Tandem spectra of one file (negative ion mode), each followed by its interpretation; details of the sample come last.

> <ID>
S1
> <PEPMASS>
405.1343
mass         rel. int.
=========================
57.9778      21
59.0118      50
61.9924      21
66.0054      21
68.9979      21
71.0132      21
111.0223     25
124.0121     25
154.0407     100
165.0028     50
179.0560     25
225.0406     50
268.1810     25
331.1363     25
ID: Mass differences fit C2H2O3 to 331.1363. Fragments with one fitting formula: 71.0132 C3H3O2-. It comes off at 4.9 min.

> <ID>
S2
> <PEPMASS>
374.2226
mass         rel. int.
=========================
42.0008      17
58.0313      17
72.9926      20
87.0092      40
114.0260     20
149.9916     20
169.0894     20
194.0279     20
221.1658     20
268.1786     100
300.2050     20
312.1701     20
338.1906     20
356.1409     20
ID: Fragments with one fitting formula: 87.0092 C3H3O3-, 72.9926 C2HO3-, 58.0313 C2H4NO-. It comes off at 4.9 min.

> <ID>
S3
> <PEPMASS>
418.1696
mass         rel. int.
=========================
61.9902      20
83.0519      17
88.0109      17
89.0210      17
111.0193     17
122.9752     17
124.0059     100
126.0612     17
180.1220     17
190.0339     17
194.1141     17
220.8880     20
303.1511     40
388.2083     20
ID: Formula candidates: C18H28NO10- 0.61. It comes off at 4.9 min.

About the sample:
Sample origin: Haliotis discus hannai
MS platform: ABI Sciex 5600 TripleTOF
This injection: treatment: 31 °C acute heat for 3 hours; material: hepatopancreas; method: negative ion mode, HILIC; acclimation: 30 °C for 62 days; chromatography: HILIC; Acquity UPLC BEH Amide (100 x 2.1mm, 1.7µm); heat exposure: group H exposure to 31°C for 3hours
Data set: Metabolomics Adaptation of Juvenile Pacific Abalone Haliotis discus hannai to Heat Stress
